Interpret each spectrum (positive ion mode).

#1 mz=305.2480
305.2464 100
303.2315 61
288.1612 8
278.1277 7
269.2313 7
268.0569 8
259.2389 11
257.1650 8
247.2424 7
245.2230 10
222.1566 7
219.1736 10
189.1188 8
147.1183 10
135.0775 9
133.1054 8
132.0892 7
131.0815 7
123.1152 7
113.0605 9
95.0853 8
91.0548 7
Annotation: The ion is C20H33O2+. RT 9.9 min.

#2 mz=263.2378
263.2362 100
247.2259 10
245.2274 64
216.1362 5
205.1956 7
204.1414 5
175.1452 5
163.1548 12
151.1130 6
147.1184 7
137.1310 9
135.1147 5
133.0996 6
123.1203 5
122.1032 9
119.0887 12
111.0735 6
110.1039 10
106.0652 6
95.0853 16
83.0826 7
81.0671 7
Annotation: The ion is C18H31O+. RT 9.9 min.

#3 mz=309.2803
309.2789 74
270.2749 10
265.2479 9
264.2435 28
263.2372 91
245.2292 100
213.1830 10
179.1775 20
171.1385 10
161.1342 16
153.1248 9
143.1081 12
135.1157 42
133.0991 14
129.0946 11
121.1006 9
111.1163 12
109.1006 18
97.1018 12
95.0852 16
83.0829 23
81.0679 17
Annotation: The ion is C20H37O2+. A better scan would help confirm this. RT 9.8 min.

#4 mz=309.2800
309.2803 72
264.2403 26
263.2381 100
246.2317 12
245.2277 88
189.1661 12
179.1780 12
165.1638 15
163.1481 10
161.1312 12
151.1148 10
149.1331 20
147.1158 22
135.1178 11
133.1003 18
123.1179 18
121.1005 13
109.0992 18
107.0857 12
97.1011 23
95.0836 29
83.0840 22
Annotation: Low-mass fragments fit 165.1638 C12H21+, 163.1481 C12H19+, 121.1005 C9H13+, 107.0857 C8H11+, 97.1011 C7H13+. RT 9.9 min.

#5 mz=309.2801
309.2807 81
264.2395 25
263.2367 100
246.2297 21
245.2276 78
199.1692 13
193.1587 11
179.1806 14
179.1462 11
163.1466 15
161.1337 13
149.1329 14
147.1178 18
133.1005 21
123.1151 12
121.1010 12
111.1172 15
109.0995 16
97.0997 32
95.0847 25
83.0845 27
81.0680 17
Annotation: Mass differences fit C2H6O to 263.2367. Low-mass fragments fit 149.1329 C11H17+, 121.1010 C9H13+, 111.1172 C8H15+, 95.0847 C7H11+, 83.0845 C6H11+. RT 9.9 min.

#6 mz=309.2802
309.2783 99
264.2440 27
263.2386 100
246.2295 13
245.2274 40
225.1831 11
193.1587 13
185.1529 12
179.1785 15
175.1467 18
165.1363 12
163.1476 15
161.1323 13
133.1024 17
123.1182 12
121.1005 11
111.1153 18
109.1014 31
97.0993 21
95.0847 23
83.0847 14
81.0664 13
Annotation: The ion is C20H37O2+. A better scan would help confirm this. RT 9.8 min.

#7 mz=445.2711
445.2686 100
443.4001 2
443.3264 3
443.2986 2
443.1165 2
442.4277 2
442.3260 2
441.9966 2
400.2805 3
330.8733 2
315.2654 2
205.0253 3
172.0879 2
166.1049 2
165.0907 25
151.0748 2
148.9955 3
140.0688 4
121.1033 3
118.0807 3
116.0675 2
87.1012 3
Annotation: Likely formula C25H36N2O5 ([M+H]+, ion C25H37N2O5+). A better scan would help confirm this. Estimated probability 0.74. RT 9.8 min.
Structure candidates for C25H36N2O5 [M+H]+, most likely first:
- O=C(O)CCCCCCCCCCCCC(=O)NC(Cc1c[nH]c2ccccc12)C(=O)O (in silico), p=15%
- something else, p=85%
Peak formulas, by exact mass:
- m/z 445.2686 C25H37N2O5+ (precursor)
- m/z 165.0907 C10H13O2+
- m/z 151.0748 C9H11O2+

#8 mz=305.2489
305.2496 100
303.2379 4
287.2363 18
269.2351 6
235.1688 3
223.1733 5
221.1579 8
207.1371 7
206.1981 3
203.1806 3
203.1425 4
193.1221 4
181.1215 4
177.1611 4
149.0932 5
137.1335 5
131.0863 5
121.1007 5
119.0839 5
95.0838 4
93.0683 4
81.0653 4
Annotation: Mass differences fit H2O to 287.2363. Low-mass fragments fit 121.1007 C9H13+. RT 9.8 min.

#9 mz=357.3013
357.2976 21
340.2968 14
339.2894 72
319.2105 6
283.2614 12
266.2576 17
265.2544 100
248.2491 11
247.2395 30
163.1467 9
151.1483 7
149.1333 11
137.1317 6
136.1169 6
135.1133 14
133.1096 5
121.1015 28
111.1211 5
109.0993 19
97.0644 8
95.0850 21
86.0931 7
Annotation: The ion is C21H41O4+. A better scan would help confirm this. RT 9.8 min.

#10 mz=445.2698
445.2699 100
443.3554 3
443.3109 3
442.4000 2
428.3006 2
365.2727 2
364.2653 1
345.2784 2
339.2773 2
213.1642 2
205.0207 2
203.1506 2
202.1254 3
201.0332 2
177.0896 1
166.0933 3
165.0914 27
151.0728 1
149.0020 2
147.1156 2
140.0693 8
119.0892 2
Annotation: Likely formula C25H36N2O5 ([M+H]+, ion C25H37N2O5+). A better scan would help confirm this. Estimated probability 0.70. RT 9.8 min.
Structure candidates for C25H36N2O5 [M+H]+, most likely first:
- O=C(O)CCCCCCCCCCCCC(=O)NC(Cc1c[nH]c2ccccc12)C(=O)O (in silico), p=15%
- something else, p=85%
Peak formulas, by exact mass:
- m/z 445.2699 C25H37N2O5+ (precursor)
- m/z 345.2784 C23H37O2+ (C2N2O3 lost)
- m/z 339.2773 C23H35N2+
- m/z 213.1642 C16H21+
- m/z 177.0896 C11H13O2+
- m/z 165.0914 C10H13O2+
- m/z 147.1156 C11H15+
- m/z 140.0693 C7H10NO2+

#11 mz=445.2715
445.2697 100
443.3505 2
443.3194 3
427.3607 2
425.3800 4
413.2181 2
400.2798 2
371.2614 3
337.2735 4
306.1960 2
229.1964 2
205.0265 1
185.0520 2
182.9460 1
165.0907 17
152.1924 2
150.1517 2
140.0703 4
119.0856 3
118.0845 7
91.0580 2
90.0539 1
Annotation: Ion formula probably C25H37N2O5+. A better scan would help confirm this. RT 9.8 min.

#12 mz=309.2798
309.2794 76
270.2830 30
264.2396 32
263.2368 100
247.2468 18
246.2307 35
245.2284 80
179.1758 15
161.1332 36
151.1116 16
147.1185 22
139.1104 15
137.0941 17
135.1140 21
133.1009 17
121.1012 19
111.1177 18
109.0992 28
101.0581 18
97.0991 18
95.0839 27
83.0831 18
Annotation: Probably FA 18:2 ethyl ester, C20H36O2, as [M+H]+. RT 9.8 min.

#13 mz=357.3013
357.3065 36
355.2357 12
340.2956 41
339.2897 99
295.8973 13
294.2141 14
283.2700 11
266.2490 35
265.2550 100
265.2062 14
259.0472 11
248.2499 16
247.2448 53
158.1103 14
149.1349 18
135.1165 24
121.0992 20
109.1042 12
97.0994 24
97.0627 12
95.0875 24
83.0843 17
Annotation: The ion is C21H41O4+. A better scan would help confirm this. RT 9.7 min.

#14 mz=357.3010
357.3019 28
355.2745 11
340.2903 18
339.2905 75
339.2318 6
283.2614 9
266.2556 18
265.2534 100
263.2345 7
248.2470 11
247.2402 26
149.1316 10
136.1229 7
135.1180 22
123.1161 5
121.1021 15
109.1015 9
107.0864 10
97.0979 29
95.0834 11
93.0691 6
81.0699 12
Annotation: The ion is C21H41O4+. A better scan would help confirm this. RT 9.8 min.

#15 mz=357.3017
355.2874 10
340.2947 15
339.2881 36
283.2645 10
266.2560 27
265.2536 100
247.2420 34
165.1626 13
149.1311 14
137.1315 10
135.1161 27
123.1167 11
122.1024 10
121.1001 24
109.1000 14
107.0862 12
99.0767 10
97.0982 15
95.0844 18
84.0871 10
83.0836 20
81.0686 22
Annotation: The ion is C21H41O4+. A better scan would help confirm this. Estimated probability 0.93. RT 9.8 min.
Peak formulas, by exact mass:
- m/z 339.2881 C21H39O3+ (H2O lost)
- m/z 247.2420 C18H31+
- m/z 165.1626 C12H21+
- m/z 149.1311 C11H17+
- m/z 137.1315 C10H17+
- m/z 135.1161 C10H15+
- m/z 123.1167 C9H15+
- m/z 121.1001 C9H13+
- m/z 109.1000 C8H13+
- m/z 107.0862 C8H11+
- m/z 95.0844 C7H11+

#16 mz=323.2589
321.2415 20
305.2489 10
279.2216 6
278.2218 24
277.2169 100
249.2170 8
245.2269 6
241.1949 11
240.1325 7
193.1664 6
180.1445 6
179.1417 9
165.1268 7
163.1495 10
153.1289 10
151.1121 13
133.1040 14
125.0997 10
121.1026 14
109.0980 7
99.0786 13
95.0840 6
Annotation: Likely formula C20H34O3 ([M+H]+, ion C20H35O3+). Estimated probability 0.79. RT 9.8 min.
Peak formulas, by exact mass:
- m/z 277.2169 C18H29O2+ (C2H6O lost)
- m/z 245.2269 C18H29+ (C2H6O3 lost)
- m/z 241.1949 C18H25+ (C2H10O3 lost)
- m/z 179.1417 C12H19O+
- m/z 165.1268 C11H17O+
- m/z 151.1121 C10H15O+

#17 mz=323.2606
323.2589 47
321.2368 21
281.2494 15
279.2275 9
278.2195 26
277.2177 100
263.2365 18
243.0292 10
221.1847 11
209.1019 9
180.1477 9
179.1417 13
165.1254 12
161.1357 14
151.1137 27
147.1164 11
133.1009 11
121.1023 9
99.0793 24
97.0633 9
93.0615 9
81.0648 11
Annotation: The ion is C20H35O3+. A better scan would help confirm this. RT 9.8 min.

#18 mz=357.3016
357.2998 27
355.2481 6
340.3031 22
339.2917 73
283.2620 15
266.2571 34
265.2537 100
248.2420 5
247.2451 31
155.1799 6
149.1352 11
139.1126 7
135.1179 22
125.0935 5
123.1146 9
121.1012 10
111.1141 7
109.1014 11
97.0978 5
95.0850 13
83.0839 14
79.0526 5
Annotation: The ion is C21H41O4+. A better scan would help confirm this. RT 9.8 min.

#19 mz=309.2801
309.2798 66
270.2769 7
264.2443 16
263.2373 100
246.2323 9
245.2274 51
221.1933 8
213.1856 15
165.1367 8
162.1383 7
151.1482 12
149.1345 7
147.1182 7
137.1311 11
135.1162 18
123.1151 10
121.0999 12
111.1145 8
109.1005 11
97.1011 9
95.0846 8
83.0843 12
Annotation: Probably FA 18:2 ethyl ester, C20H36O2, as [M+H]+. A better scan would help confirm this. Estimated probability 0.70. RT 9.8 min.
Peak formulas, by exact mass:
- m/z 309.2798 C20H37O2+ (precursor)
- m/z 263.2373 C18H31O+ (C2H6O lost)
- m/z 151.1482 C11H19+
- m/z 135.1162 C10H15+
- m/z 109.1005 C8H13+
- m/z 97.1011 C7H13+
- m/z 95.0846 C7H11+

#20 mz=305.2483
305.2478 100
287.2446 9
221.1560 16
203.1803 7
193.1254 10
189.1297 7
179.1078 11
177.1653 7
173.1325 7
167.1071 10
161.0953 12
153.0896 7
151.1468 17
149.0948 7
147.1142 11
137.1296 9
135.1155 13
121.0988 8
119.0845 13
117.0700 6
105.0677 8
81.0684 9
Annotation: The ion is C20H33O2+. RT 9.8 min.

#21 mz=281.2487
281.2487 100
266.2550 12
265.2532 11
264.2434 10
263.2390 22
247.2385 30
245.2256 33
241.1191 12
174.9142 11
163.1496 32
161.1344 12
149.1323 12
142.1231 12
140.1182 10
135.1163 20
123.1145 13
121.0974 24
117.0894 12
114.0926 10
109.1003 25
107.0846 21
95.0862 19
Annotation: Mass differences fit 2 H2O to 245.2256. Low-mass fragments fit 149.1323 C11H17+, 135.1163 C10H15+, 95.0862 C7H11+. RT 9.6 min.

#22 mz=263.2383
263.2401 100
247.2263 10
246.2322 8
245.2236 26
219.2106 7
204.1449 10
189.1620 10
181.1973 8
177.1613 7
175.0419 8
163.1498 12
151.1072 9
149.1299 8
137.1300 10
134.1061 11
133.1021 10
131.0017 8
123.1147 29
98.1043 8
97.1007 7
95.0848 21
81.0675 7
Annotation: Low-mass fragments fit 97.1007 C7H13+. RT 9.8 min.

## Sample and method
Species: Mus musculus
MS platform: maXis
Sample metadata: treatment: normal chow diet; strain: C57Bl/6; extract: ethanol-water (9:1); material: feces; time: 11 months; health: NASH, adenomas, no IgA; method: reverse phase C18, ESI positive, maXis Impact HD; antibiotics: none; genotype: Iga knockout
Title: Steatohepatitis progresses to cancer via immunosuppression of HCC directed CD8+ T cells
